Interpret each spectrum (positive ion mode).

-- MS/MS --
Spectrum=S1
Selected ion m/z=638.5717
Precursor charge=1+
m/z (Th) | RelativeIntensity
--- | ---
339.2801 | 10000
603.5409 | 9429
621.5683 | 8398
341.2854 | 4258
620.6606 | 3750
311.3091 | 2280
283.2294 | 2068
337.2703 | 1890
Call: Tentative composition C39H76NO5+. RT = 1410 s

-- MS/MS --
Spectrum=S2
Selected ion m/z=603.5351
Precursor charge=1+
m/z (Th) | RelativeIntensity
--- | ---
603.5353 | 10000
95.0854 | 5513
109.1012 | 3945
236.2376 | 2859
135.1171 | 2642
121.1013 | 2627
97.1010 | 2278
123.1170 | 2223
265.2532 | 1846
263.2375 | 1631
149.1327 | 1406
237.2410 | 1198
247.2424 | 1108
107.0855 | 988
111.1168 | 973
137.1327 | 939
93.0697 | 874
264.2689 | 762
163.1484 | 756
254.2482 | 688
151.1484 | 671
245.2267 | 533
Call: C39H71O4+; most likely C39H72O5 as [M+H-H2O]+. No structure assigned. Estimated probability 0.87. RT = 1413 s.
Fragment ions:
- m/z 603.5353 C39H71O4+ (precursor)
- m/z 265.2532 C18H33O+
- m/z 263.2375 C18H31O+
- m/z 247.2424 C18H31+
- m/z 245.2267 C18H29+
- m/z 163.1484 C12H19+
- m/z 151.1484 C11H19+
- m/z 149.1327 C11H17+
- m/z 137.1327 C10H17+
- m/z 135.1171 C10H15+
- m/z 123.1170 C9H15+
- m/z 121.1013 C9H13+
- m/z 111.1168 C8H15+
- m/z 109.1012 C8H13+
- m/z 107.0855 C8H11+
- m/z 97.1010 C7H13+
- m/z 95.0854 C7H11+
- m/z 93.0697 C7H9+

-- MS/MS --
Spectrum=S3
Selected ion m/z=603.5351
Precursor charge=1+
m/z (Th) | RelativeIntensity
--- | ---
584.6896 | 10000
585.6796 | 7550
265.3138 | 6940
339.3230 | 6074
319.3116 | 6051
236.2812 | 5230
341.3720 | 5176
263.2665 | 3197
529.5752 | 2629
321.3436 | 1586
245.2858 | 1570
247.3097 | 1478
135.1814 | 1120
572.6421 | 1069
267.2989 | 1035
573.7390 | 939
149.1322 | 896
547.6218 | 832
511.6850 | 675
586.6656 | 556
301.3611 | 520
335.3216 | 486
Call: Tentative composition C39H71O4+. RT = 1413 s

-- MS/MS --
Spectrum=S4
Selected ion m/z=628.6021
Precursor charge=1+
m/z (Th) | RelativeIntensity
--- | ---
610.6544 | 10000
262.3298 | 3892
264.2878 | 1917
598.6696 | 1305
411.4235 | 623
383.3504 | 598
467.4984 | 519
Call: Likely inorganic or metal-containing ion. Estimated probability 0.80. RT = 1418 s

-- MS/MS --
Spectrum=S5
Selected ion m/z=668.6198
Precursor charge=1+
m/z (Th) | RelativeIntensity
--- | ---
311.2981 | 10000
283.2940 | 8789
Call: Tentative composition C41H82NO5+. This scan alone may not settle the call. Some main peaks are unassigned, so the spectrum may be mixed. RT = 1421 s

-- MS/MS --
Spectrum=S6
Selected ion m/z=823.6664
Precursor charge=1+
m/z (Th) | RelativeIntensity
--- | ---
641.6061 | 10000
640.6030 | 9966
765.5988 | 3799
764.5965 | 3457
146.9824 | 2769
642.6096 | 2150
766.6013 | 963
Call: Ion formula C46H93N2NaO6P+; adduct and structure open. Estimated probability 0.98. RT = 1422 s.
Fragment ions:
- m/z 764.5965 C43H84NNaO6P+ (C3H9N lost)
- m/z 146.9824 C2H5NaO4P+

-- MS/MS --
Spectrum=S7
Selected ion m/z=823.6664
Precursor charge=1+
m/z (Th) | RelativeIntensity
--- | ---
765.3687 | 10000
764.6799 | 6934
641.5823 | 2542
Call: Ion formula C46H93N2NaO6P+; adduct and structure open. This scan alone may not settle the call. Some main peaks are unassigned, so the spectrum may be mixed. RT = 1422 s

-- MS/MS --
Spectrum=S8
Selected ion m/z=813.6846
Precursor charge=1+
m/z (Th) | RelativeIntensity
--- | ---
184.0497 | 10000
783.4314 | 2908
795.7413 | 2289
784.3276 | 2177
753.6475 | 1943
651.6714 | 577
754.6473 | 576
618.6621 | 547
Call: Probably SM 42:2;O2, C47H93N2O6P, as [M+H]+. This scan alone may not settle the call. Estimated probability 0.74. RT = 1424 s.
Fragment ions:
- m/z 754.6473 C45H89NO5P+ (C2H5NO lost)

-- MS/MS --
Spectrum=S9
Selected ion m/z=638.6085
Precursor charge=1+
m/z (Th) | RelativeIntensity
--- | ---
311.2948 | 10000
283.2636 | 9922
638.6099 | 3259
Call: Tentative composition C40H80NO4+. Estimated probability 0.85. RT = 1427 s.
Fragment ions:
- m/z 638.6099 C40H80NO4+ (precursor)
- m/z 311.2948 C20H39O2+
- m/z 283.2636 C18H35O2+

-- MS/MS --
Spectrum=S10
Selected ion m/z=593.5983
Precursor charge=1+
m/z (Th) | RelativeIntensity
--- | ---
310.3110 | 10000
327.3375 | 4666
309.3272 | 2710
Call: Likely CCCCCCCCCCCCCCCCCC(=O)NCCNC(=O)CCCCCCCCCCCCCCCCC or a close isomer (C38H76N2O2, [M+H]+). Class: Fatty Acyls. Estimated probability 0.75. RT = 1435 s.
Fragment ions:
- m/z 327.3375 C20H43N2O+
- m/z 310.3110 C20H40NO+
- m/z 309.3272 C20H41N2+
Possible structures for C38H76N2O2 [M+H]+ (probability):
- CCCCCCCCCCCCCCCCCC(=O)NCCNC(=O)CCCCCCCCCCCCCCCCC: 0.75
- other: 0.25

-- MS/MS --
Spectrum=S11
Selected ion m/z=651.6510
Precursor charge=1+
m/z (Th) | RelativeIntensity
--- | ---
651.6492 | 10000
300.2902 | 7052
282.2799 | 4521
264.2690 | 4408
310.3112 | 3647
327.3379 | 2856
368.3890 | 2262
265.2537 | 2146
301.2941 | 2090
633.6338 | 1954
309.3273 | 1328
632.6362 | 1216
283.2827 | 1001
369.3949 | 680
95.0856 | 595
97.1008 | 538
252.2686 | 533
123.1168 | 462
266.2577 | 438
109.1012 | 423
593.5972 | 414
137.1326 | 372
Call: Likely inorganic or metal-containing ion. This scan alone may not settle the call. Estimated probability 0.78. RT = 1436 s

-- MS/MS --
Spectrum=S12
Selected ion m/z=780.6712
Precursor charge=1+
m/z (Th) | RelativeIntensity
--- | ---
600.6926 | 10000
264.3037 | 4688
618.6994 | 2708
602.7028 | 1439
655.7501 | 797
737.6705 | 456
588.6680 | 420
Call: Ion formula C47H90NO7+; adduct and structure open. This scan alone may not settle the call. Some main peaks are unassigned, so the spectrum may be mixed. RT = 1442 s

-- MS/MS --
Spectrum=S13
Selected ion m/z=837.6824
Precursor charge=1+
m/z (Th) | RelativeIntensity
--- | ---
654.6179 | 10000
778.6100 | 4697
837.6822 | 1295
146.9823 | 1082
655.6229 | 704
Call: Probably SM 42:1;O2, C47H95N2O6P, as [M+Na]+. Estimated probability 0.83. RT = 1445 s.
Fragment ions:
- m/z 837.6822 C47H95N2NaO6P+ (precursor)
- m/z 778.6100 C44H86NNaO6P+ (C3H9N lost)
- m/z 146.9823 C2H5NaO4P+

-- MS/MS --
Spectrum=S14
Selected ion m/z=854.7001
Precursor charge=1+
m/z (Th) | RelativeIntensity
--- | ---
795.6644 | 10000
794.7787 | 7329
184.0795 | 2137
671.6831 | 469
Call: Tentative composition C50H97NO7P+. This scan alone may not settle the call. Estimated probability 0.69. RT = 1449 s.
Fragment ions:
- m/z 795.6644 C48H92O6P+ (C2H5NO lost)

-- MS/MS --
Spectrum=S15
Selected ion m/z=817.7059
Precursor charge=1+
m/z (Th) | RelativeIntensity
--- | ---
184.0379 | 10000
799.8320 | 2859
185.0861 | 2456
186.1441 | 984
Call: A weak lead: SM 42:1;O2, C47H95N2O6P, [M+H]+. What was isolated is the M+2 isotope of that ion. Estimated probability 0.62. RT = 1451 s

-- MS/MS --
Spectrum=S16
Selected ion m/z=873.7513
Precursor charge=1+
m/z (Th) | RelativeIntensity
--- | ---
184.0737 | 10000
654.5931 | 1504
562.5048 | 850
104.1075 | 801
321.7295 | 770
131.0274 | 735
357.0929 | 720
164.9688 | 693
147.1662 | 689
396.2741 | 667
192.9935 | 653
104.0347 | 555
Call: Fragments with one fitting formula: 104.1075 C5H14NO+, 104.0347 C3H6NO3+. RT = 1453 s

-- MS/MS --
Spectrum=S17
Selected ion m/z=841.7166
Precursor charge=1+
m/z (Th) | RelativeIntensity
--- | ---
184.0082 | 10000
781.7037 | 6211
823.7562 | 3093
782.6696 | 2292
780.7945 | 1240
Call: Probably SM 44:2;O2, C49H97N2O6P, as [M+H]+. This scan alone may not settle the call. Estimated probability 0.76. RT = 1460 s

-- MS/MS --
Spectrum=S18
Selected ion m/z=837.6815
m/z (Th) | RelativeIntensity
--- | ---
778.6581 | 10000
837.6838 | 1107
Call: Probably SM 42:1;O2, C47H95N2O6P, as [M+Na]+. This scan alone may not settle the call. Estimated probability 0.75. RT = 1463 s

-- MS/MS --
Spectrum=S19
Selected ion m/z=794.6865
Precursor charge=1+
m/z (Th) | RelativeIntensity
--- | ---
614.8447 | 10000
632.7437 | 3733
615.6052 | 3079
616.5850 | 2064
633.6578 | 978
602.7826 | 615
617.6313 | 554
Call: Ion formula C48H92NO7+; adduct and structure open. This scan alone may not settle the call. Some main peaks are unassigned, so the spectrum may be mixed. RT = 1463 s

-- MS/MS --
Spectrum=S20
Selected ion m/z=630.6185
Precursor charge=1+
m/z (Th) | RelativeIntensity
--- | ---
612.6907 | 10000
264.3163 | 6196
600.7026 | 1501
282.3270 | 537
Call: Ion formula C42H80NO2+; adduct and structure open. This scan alone may not settle the call. Some main peaks are unassigned, so the spectrum may be mixed. RT = 1466 s

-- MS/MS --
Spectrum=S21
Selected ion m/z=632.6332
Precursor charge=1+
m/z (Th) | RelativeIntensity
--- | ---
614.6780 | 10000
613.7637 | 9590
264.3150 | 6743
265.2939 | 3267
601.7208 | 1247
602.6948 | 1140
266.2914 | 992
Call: Likely inorganic or metal-containing ion. Estimated probability 0.80. RT = 1469 s

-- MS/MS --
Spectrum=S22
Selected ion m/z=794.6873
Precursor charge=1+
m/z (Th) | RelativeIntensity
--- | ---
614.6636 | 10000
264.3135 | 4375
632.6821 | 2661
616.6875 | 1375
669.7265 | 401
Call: Tentative composition C48H92NO7+. RT = 1471 s

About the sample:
MS platform: LTQ Velos ETD
Run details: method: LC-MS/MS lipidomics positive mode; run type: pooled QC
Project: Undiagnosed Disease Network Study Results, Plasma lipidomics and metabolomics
